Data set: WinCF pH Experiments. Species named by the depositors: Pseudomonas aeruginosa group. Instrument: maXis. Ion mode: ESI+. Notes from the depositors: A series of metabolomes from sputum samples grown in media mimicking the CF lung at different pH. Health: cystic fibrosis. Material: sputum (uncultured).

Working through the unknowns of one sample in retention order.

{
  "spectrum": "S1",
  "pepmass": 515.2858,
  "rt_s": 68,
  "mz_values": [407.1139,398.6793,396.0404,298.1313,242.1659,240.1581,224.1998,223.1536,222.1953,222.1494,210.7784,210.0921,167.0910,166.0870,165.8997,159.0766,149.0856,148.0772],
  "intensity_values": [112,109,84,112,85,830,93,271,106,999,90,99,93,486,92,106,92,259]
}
By mass alone: 166.0870 C9H12NO2+.

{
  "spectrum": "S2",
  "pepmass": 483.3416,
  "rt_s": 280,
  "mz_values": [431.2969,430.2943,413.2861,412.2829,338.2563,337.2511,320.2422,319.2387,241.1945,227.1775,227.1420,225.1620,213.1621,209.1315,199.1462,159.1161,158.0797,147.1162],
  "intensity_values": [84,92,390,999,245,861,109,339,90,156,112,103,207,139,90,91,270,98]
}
[M+NH4]+ of C26H43NO6; best candidate, uncertain: glycocholic acid, CC(CCC(=O)NCC(=O)O)C1CCC2C3C(O)CC4CC(O)CCC4(C)C3CC(O)C12C. Likely class: Steroids and steroid derivatives. (p = 0.69).
Ranked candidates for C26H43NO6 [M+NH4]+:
  glycocholic acid, CC(CCC(=O)NCC(=O)O)C1CCC2C3C(O)CC4CC(O)CCC4(C)C3CC(O)C12C (69%)
  glycohyocholic acid, CC(CCC(=O)NCC(=O)O)C1CCC2C3C(O)C(O)C4CC(O)CCC4(C)C3CCC12C (6%)
  CC(CCC(=O)NCC(=O)O)C1CCC2C3(O)CCC4CC(O)CCC4(C)C3CC(O)C12C (3%)
  other (22%)
Annotated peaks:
  m/z 147.1162 C11H15+
  m/z 159.1161 C12H15+
  m/z 209.1315 C16H17+
  m/z 213.1621 C16H21+
  m/z 227.1420 C16H19O+
  m/z 241.1945 C18H25+
  m/z 319.2387 C19H31N2O2+
  m/z 337.2511 C24H33O+
  m/z 412.2829 C26H38NO3+ (H9NO3 lost)
  m/z 430.2943 C26H40NO4+ (2 H2O + NH3 lost)

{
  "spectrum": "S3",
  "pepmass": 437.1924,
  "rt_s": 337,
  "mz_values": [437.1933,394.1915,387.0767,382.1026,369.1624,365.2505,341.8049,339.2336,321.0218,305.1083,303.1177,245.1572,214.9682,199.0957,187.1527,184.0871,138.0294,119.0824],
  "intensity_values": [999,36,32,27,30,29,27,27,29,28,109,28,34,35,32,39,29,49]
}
Best ion formula, uncertain: C24H30NaO6+. A better scan would help confirm this.

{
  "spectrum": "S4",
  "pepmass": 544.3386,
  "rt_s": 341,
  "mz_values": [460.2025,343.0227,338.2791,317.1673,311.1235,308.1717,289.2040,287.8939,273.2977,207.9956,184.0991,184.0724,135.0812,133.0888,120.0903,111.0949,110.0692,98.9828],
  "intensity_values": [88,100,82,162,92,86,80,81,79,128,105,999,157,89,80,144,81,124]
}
Best ion formula, uncertain: C28H51NO7P+. (p = 0.90).
Annotated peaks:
  m/z 135.0812 C9H11O+
  m/z 184.0724 C5H15NO4P+
  m/z 311.1235 C12H24O7P+

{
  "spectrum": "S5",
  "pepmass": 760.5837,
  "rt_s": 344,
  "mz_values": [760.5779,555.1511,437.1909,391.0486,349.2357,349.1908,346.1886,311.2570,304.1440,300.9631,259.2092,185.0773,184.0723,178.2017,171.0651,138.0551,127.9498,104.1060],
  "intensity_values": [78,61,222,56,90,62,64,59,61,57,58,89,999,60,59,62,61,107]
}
Probably PC 34:1, C42H82NO8P, as [M+H]+. (p = 0.74).
Annotated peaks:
  m/z 104.1060 C5H14NO+
  m/z 138.0551 C7H8NO2+
  m/z 171.0651 C8H11O4+
  m/z 184.0723 C5H15NO4P+
  m/z 311.2570 C19H35O3+
  m/z 349.1908 C20H30O3P+
  m/z 349.2357 C21H33O4+
  m/z 760.5779 C42H83NO8P+ (precursor)

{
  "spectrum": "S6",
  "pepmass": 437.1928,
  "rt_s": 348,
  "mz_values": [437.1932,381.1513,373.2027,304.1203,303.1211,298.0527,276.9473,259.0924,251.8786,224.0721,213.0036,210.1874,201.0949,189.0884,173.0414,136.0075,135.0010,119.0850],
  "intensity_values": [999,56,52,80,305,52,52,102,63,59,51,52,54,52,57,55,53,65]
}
Best ion formula, uncertain: C24H30NaO6+. A better scan would help confirm this.

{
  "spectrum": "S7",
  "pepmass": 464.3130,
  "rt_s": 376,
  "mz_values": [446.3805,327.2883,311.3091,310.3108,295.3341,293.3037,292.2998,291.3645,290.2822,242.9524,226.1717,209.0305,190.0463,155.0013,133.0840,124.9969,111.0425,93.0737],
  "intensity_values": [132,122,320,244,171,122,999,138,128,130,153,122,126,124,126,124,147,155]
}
Best ion formula, uncertain: C23H47NO6P+. A better scan would help confirm this.

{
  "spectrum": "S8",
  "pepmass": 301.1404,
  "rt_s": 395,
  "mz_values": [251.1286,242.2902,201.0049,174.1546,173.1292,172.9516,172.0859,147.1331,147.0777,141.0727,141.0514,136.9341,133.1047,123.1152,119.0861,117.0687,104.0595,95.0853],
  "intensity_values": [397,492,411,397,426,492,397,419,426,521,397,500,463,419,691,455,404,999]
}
Best ion formula, uncertain: C16H22NaO4+. Some main peaks are unassigned, so the spectrum may be mixed.

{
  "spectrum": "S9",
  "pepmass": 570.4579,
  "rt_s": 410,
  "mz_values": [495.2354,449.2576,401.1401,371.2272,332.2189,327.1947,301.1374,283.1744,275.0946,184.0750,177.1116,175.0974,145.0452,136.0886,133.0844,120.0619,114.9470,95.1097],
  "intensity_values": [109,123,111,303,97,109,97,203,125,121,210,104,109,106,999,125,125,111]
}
Best ion formula, uncertain: C29H64NO9+.

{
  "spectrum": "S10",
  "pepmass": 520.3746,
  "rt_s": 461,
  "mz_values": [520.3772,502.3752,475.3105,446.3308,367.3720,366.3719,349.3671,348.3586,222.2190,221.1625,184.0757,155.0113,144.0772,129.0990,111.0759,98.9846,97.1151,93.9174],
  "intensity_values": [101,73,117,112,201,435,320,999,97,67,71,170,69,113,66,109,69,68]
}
Best ion formula, uncertain: C27H55NO6P+. A better scan would help confirm this.

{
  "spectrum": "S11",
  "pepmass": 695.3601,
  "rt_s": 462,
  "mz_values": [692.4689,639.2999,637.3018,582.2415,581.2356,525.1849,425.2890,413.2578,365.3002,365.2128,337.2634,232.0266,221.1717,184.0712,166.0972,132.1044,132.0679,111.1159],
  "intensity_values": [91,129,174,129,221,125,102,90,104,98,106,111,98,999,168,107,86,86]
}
Losses from the precursor: C4H8 to 639.2999. By mass alone: 111.1159 C8H15+.

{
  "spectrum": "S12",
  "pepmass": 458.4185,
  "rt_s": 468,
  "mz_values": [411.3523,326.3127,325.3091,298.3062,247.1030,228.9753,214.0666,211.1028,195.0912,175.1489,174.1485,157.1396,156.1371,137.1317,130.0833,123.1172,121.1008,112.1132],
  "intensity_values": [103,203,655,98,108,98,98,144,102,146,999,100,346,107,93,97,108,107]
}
Best ion formula, uncertain: C27H56NO4+. A better scan would help confirm this. (p = 0.54).
Annotated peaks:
  m/z 121.1008 C9H13+
  m/z 123.1172 C9H15+
  m/z 137.1317 C10H17+
  m/z 156.1371 C9H18NO+
  m/z 174.1485 C9H20NO2+
  m/z 325.3091 C21H41O2+

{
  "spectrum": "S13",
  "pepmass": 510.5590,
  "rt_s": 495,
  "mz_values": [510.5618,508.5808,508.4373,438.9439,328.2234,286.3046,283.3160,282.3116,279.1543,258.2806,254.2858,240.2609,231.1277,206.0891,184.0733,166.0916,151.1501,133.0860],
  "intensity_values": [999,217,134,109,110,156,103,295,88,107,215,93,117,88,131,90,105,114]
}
Unknown.

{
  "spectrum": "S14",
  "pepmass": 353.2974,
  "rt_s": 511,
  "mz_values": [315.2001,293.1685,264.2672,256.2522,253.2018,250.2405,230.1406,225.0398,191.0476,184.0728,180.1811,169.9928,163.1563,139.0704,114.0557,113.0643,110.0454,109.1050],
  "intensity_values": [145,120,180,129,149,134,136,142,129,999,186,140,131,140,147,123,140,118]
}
By mass alone: 114.0557 C5H8NO2+.

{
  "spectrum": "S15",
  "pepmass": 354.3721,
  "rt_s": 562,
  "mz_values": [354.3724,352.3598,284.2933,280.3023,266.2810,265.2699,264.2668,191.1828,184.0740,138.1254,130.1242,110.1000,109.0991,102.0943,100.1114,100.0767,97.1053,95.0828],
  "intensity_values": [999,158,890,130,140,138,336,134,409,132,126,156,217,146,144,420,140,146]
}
By mass alone: 100.1114 C6H14N+, 100.0767 C5H10NO+.
